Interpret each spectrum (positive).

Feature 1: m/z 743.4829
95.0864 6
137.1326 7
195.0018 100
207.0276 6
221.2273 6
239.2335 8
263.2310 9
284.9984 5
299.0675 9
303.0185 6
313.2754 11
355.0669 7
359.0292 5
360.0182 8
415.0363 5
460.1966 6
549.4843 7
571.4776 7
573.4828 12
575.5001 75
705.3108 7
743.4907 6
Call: C38H73NaO10P+; most likely C38H73O10P as [M+Na]+. No structure assigned. Likely class: Glycerophospholipids. (p = 0.82). It comes off at 6.9 min.
Assigned peaks: m/z 95.0864 C7H11+; m/z 137.1326 C10H17+; m/z 195.0018 C3H9NaO6P+; m/z 207.0276 C10H7O5+; m/z 221.2273 C16H29+; m/z 284.9984 C5H11NaO10P+; m/z 549.4843 C33H66NaO4+; m/z 573.4828 C35H66NaO4+; m/z 743.4907 C38H73NaO10P+ precursor

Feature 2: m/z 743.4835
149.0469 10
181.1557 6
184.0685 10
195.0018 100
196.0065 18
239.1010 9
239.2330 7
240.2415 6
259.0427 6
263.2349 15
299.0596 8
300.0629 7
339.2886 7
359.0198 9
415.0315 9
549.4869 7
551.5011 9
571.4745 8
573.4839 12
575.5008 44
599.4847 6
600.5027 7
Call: Tentative composition C38H73NaO10P+. It comes off at 6.9 min.
Assigned peaks: m/z 181.1557 C10H22NaO+; m/z 195.0018 C3H9NaO6P+; m/z 263.2349 C16H32NaO+; m/z 339.2886 C21H39O3+; m/z 571.4745 C37H63O4+; m/z 573.4839 C35H66NaO4+

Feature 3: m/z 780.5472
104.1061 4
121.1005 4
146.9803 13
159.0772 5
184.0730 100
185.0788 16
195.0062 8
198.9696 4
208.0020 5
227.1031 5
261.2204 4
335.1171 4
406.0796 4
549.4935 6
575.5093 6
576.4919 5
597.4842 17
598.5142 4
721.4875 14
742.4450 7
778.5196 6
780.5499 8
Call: Tentative composition C42H80NNaO8P+. Another ion of the same compound would help confirm this. (p = 0.84). It comes off at 6.9 min.
Assigned peaks: m/z 104.1061 C5H14NO+; m/z 121.1005 C9H13+; m/z 159.0772 C9H12NaO+; m/z 195.0062 C5H8O6P+; m/z 598.5142 C37H69NNaO3+; m/z 780.5499 C42H80NNaO8P+ precursor

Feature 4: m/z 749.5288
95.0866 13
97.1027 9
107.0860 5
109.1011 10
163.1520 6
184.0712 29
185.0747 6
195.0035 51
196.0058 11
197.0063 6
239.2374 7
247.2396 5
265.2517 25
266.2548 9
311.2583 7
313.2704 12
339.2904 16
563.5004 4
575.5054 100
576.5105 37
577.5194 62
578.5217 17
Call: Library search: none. No formula scored well. Fragments with one fitting formula: 109.1011 C8H13+, 107.0860 C8H11+. It comes off at 8.3 min.

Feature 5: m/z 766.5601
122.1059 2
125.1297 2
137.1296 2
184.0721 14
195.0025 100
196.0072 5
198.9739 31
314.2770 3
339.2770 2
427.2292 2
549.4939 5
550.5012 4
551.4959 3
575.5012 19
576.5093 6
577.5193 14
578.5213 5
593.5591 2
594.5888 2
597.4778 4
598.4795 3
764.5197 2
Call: Tentative composition C40H81NO10P+. It comes off at 8.3 min.

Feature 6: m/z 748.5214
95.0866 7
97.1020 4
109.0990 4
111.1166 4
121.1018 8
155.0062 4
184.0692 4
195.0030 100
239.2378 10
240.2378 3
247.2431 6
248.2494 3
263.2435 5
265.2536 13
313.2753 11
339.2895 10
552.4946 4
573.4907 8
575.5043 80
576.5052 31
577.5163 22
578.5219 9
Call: Tentative composition C40H76O10P+. The selected precursor is its M+1 isotope peak. (p = 0.83). It comes off at 8.1 min.

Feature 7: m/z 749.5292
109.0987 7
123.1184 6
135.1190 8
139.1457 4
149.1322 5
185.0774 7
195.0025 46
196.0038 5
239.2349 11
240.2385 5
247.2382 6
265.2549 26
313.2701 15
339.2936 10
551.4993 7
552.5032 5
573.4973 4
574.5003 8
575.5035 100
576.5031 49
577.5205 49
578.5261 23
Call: C40H78O10P+; most likely C40H77O10P as [M+H]+. No structure assigned. Likely class: Glycerophospholipids. This scan alone may not settle the call. (p = 0.90). It comes off at 8.2 min.
Assigned peaks: m/z 149.1322 C11H17+; m/z 573.4973 C34H70O4P+; m/z 575.5035 C37H67O4+; m/z 577.5205 C37H69O4+

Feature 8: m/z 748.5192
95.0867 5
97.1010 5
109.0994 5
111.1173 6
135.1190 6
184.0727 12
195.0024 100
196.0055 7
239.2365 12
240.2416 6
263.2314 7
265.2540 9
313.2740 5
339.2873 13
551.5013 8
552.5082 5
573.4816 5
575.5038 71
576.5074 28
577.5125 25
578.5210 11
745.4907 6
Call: Tentative composition C40H76O10P+. The selected precursor is its M+1 isotope peak. It comes off at 8.1 min.

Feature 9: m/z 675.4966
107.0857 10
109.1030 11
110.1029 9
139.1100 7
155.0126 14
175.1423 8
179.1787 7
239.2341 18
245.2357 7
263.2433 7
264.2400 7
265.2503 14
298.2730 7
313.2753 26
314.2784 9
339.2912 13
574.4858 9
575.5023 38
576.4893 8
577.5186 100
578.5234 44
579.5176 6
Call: Tentatively the lipid PA 34:1 (C37H71O8P, [M+H]+). This scan alone may not settle the call. (p = 0.69). It comes off at 7.9 min.
Assigned peaks: m/z 107.0857 C8H11+; m/z 179.1787 C13H23+; m/z 575.5023 C37H67O4+; m/z 577.5186 C37H69O4+

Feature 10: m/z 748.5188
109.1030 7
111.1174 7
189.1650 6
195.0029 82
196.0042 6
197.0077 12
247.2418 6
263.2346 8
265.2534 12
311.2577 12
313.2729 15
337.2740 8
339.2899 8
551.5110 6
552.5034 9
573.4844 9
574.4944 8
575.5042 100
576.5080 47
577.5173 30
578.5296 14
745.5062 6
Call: Tentative composition C40H76O10P+. It comes off at 8.0 min.

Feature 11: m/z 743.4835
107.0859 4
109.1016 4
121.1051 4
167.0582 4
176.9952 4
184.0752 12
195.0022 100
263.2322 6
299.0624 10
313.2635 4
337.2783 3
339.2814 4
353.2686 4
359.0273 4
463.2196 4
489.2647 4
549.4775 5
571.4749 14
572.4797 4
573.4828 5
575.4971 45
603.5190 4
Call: C38H73NaO10P+; most likely C38H73O10P as [M+Na]+. No structure assigned. (p = 0.81). It comes off at 7.3 min.
Assigned peaks: m/z 109.1016 C8H13+; m/z 195.0022 C3H9NaO6P+; m/z 573.4828 C35H66NaO4+

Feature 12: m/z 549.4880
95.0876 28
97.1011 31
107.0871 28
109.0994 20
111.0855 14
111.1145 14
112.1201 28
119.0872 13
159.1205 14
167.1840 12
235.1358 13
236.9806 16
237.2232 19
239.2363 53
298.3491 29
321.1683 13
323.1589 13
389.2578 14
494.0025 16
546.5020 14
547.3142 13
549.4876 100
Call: Tentative composition C35H65O4+. Some main peaks are unassigned, so the spectrum may be mixed. It comes off at 8.3 min.

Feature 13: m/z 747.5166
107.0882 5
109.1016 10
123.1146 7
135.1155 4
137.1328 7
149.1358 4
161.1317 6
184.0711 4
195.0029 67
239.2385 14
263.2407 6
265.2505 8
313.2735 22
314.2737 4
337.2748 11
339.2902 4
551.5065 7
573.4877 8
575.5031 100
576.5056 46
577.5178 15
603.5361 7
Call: C40H76O10P+; most likely C40H75O10P as [M+H]+. No structure assigned. Likely class: Glycerophospholipids. (p = 0.90). It comes off at 7.4 min.
Assigned peaks: m/z 109.1016 C8H13+; m/z 137.1328 C10H17+; m/z 161.1317 C12H17+; m/z 313.2735 C19H37O3+; m/z 337.2748 C21H37O3+; m/z 339.2902 C21H39O3+; m/z 573.4877 C37H65O4+; m/z 575.5031 C37H67O4+; m/z 577.5178 C37H69O4+; m/z 603.5361 C39H71O4+

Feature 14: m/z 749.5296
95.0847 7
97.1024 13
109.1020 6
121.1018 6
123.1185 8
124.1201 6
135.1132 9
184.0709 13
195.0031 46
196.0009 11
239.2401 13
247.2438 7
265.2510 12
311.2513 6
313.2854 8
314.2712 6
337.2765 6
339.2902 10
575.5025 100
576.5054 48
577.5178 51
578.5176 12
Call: C40H78O10P+; most likely C40H77O10P as [M+H]+. No structure assigned. Likely class: Glycerophospholipids. This scan alone may not settle the call. (p = 0.84). It comes off at 8.1 min.
Assigned peaks: m/z 95.0847 C7H11+; m/z 109.1020 C8H13+; m/z 121.1018 C9H13+; m/z 265.2510 C18H33O+; m/z 339.2902 C21H39O3+; m/z 575.5025 C37H67O4+; m/z 577.5178 C37H69O4+

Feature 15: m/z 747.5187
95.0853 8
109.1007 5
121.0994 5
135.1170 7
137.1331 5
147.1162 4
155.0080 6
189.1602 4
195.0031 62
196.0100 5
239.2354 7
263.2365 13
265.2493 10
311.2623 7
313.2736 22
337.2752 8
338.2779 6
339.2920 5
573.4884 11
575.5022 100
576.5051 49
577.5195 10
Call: C40H76O10P+; most likely C40H75O10P as [M+H]+. No structure assigned. (p = 0.90). It comes off at 7.4 min.
Assigned peaks: m/z 95.0853 C7H11+; m/z 109.1007 C8H13+; m/z 135.1170 C10H15+; m/z 137.1331 C10H17+; m/z 147.1162 C11H15+; m/z 263.2365 C18H31O+; m/z 313.2736 C19H37O3+; m/z 337.2752 C21H37O3+; m/z 573.4884 C37H65O4+; m/z 575.5022 C37H67O4+; m/z 577.5195 C37H69O4+

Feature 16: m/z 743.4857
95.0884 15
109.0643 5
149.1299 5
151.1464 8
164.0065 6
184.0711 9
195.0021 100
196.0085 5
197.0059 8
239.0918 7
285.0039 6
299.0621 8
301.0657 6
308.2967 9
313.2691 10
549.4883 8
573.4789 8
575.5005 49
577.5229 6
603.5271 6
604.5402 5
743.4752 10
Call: C38H73NaO10P+; most likely C38H73O10P as [M+Na]+. No structure assigned. Likely class: Glycerophospholipids. This scan alone may not settle the call. (p = 0.85). It comes off at 7.1 min.
Assigned peaks: m/z 109.0643 C7H9O+; m/z 195.0021 C3H9NaO6P+; m/z 239.0918 C12H15O5+; m/z 549.4883 C35H65O4+; m/z 743.4752 C38H73NaO10P+ precursor

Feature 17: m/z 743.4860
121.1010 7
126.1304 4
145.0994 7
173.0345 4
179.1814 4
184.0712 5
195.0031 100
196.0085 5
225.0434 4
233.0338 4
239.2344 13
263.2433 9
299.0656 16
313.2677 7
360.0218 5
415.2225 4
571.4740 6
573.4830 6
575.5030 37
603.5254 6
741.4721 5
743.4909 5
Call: C38H73NaO10P+; most likely C38H73O10P as [M+Na]+. No structure assigned. This scan alone may not settle the call. (p = 0.75). It comes off at 7.0 min.
Assigned peaks: m/z 121.1010 C9H13+; m/z 195.0031 C3H9NaO6P+; m/z 299.0656 C11H17NaO6P+; m/z 571.4740 C37H63O4+; m/z 573.4830 C35H66NaO4+; m/z 743.4909 C38H73NaO10P+ precursor

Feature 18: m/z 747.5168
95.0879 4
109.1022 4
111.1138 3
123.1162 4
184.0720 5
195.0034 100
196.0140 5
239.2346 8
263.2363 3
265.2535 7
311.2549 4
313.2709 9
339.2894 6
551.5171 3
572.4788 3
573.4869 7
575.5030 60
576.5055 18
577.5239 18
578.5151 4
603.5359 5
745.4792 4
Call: Composition C40H76O10P+; not identified further. It comes off at 7.9 min.

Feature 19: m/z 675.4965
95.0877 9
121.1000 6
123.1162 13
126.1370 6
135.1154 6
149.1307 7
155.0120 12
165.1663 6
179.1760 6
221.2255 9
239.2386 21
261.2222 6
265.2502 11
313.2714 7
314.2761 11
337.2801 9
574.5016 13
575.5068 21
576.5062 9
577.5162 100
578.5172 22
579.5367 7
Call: Likely the lipid PA 34:1 (C37H71O8P, [M+H]+). (p = 0.74). It comes off at 7.9 min.
Assigned peaks: m/z 123.1162 C9H15+; m/z 221.2255 C16H29+; m/z 261.2222 C18H29O+; m/z 577.5162 C37H69O4+; m/z 579.5367 C37H71O4+

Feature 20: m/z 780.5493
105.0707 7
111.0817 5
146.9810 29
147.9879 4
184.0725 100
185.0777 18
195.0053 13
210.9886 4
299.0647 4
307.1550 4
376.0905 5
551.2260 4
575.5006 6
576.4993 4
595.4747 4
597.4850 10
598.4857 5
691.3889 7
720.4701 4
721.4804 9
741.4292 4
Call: Tentative composition C42H80NNaO8P+. Likely class: Glycerophospholipids. (p = 0.62). It comes off at 7.0 min.
Assigned peaks: m/z 105.0707 C8H9+; m/z 146.9810 C2H5NaO4P+; m/z 299.0647 C11H17NaO6P+; m/z 307.1550 C17H23O5+; m/z 576.4993 C36H66NO4+; m/z 595.4747 C39H63O4+; m/z 721.4804 C39H71NaO8P+

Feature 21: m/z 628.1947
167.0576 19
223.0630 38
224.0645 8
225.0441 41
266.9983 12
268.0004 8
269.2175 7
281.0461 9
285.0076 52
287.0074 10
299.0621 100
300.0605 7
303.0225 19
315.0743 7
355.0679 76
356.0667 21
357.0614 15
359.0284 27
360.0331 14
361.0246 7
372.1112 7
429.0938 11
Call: Likely siloxane background ion. (p = 0.95). It comes off at 8.2 min.

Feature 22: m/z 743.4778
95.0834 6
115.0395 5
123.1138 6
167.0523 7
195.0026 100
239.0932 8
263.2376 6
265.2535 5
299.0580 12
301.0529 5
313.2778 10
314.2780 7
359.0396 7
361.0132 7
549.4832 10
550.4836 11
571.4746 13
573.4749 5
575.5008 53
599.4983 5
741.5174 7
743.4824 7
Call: C38H73NaO10P+; most likely C38H73O10P as [M+Na]+. No structure assigned. Likely class: Glycerophospholipids. This scan alone may not settle the call. (p = 0.83). It comes off at 7.0 min.
Assigned peaks: m/z 115.0395 C5H7O3+; m/z 195.0026 C3H9NaO6P+; m/z 263.2376 C18H31O+; m/z 265.2535 C18H33O+; m/z 549.4832 C33H66NaO4+; m/z 571.4746 C37H63O4+; m/z 599.4983 C37H68NaO4+; m/z 743.4824 C38H73NaO10P+ precursor

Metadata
Mass spectrometer: maXis
Material: standard mix: sulfamethazine, sulfamethizole, sulfachloropyridazine, sulfadimethoxine, amitriptyline, coumarin
Method: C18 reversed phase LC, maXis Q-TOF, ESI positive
Run type: standard
Extract: methanol (100%)
Dataset: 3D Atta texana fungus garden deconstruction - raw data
Keywords: Atta texana, Fungus-growing Atta texana
